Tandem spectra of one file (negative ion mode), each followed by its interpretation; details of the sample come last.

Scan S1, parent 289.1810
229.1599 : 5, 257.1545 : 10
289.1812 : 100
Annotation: Ion formula C18H25O3-; adduct and structure open. Collision energy 27.5.
Peaks: m/z 289.1812 C18H25O3- precursor | m/z 257.1545 C17H21O2- | m/z 229.1599 C16H21O-

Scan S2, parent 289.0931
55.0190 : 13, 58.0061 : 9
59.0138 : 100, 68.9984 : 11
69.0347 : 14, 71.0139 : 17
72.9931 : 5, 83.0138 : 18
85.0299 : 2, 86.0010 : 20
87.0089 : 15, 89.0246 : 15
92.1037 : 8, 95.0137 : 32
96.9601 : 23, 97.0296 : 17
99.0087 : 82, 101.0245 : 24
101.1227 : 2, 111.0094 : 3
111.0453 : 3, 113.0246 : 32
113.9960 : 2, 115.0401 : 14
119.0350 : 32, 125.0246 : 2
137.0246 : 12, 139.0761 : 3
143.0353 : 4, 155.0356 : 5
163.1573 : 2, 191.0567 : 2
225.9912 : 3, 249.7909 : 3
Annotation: Ion C12H17O8-, likely [M-H]- of C12H18O8; structure open. Collision energy 27.5.
Peaks: m/z 155.0356 C7H7O4- | m/z 143.0353 C6H7O4- | m/z 137.0246 C7H5O3- | m/z 119.0350 C4H7O4- | m/z 115.0401 C5H7O3- | m/z 113.0246 C5H5O3- | m/z 101.0245 C4H5O3- | m/z 99.0087 C4H3O3- | m/z 97.0296 C5H5O2- | m/z 95.0137 C5H3O2- | m/z 89.0246 C3H5O3- | m/z 87.0089 C3H3O3- | m/z 83.0138 C4H3O2- | m/z 72.9931 C2HO3- | m/z 71.0139 C3H3O2- | m/z 69.0347 C4H5O- | m/z 68.9984 C3HO2- | m/z 59.0138 C2H3O2- | m/z 55.0190 C3H3O-

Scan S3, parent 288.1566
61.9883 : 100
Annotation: Ion formula probably C12H22N3O5-. Collision energy 27.5.

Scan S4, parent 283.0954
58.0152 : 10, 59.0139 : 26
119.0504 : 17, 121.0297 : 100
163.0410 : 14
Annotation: Candidate ion formulas, none certain: C10H20O7P- (score 0.57, explains 73%). Under C10H20O7P-: fragment formulas: 163.0410 C9H7O3-, 121.0297 C7H5O2-, 119.0504 C8H7O-, 59.0139 C2H3O2-. Collision energy 27.5.

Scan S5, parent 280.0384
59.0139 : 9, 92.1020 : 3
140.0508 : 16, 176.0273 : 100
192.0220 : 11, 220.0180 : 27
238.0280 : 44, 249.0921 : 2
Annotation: Ion formula probably C13H11ClNO4-. Collision energy 27.5.
Peaks: m/z 238.0280 C11H9ClNO3- | m/z 220.0180 C11H7ClNO2- | m/z 192.0220 C10H7ClNO- | m/z 176.0273 C10H7ClN- | m/z 140.0508 C10H6N- | m/z 59.0139 C2H3O2-

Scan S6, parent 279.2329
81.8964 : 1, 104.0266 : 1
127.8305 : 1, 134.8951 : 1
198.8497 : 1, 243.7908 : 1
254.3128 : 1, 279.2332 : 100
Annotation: Ion formula probably C18H31O2-. Collision energy 27.5.

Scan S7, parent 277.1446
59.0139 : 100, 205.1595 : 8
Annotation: Ion formula C16H21O4-; adduct and structure open. Collision energy 27.5.
Peaks: m/z 205.1595 C14H21O- | m/z 59.0139 C2H3O2-

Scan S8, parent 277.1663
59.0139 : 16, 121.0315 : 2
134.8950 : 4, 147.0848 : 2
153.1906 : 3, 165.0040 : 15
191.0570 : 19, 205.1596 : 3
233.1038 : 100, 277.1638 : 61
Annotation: Candidate ion formulas, none certain: C13H25O6- (score 0.24, explains 46%). Small ions: 59.0139 C2H3O2-. Collision energy 27.5.

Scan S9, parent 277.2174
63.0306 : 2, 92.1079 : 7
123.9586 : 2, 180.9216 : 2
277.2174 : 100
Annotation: Ion formula C18H29O2-; adduct and structure open. Collision energy 27.5.

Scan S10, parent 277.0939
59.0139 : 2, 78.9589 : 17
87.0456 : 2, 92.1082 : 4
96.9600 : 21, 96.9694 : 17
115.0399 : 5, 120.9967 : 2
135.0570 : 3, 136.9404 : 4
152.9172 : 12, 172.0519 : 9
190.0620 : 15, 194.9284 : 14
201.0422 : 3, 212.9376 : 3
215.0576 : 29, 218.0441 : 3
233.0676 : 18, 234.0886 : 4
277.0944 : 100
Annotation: Losses from the precursor: HNCO to 234.0886. Small ions: 115.0399 C5H7O3-, 87.0456 C4H7O2-, 59.0139 C2H3O2-. Collision energy 27.5.

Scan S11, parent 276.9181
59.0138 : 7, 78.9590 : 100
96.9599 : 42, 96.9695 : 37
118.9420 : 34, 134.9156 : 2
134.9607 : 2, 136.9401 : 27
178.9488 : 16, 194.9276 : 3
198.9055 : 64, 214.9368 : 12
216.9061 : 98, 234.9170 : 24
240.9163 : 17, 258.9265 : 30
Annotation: Likely inorganic or metal-containing ion. Collision energy 27.5.

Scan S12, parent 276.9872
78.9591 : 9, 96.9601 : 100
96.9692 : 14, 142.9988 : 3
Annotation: Likely inorganic or metal-containing ion. Collision energy 27.5.

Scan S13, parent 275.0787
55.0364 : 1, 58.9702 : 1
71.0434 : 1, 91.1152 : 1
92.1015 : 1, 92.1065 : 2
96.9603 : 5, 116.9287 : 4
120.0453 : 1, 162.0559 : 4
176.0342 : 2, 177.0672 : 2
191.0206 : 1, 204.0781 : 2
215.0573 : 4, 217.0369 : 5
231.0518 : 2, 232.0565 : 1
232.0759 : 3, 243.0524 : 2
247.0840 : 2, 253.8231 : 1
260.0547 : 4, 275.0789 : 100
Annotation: Ion formula probably C12H11N4O4-. Collision energy 27.5.
Peaks: m/z 275.0789 C12H11N4O4- precursor | m/z 260.0547 C11H8N4O4-• | m/z 247.0840 C11H11N4O3- | m/z 243.0524 C11H7N4O3- | m/z 231.0518 C10H7N4O3- | m/z 217.0369 C9H5N4O3- | m/z 215.0573 C10H7N4O2- | m/z 204.0781 C10H10N3O2- | m/z 177.0672 C9H9N2O2- | m/z 176.0342 C7H4N4O2-• | m/z 162.0559 C9H8NO2- | m/z 120.0453 C7H6NO-

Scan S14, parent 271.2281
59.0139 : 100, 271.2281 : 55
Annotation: Ion formula probably C16H31O3-. Collision energy 27.5.
Peaks: m/z 271.2281 C16H31O3- precursor | m/z 59.0139 C2H3O2-

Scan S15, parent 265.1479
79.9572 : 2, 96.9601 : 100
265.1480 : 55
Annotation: Likely Dodecyl sulfate, CCCCCCCCCCCCOS(=O)(=O)O or a close isomer (C12H26O4S, [M-H]-). Collision energy 27.5.
Peaks: m/z 265.1480 C12H25O4S- precursor | m/z 96.9601 HO4S-
Possible structures for C12H26O4S [M-H]- (probability): Dodecyl sulfate, CCCCCCCCCCCCOS(=O)(=O)O, p=0.80 | not listed, p=0.20

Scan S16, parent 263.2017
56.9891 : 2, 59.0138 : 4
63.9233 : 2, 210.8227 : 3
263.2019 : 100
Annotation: Ion formula probably C17H27O2-. Collision energy 27.5.

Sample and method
Species named by the depositors: Alsophila spinulosa
Mass spectrometer: Q Exactive
Project: Reference metabolome of Alsophila spinulosa, several tissues, redundant spectra removed
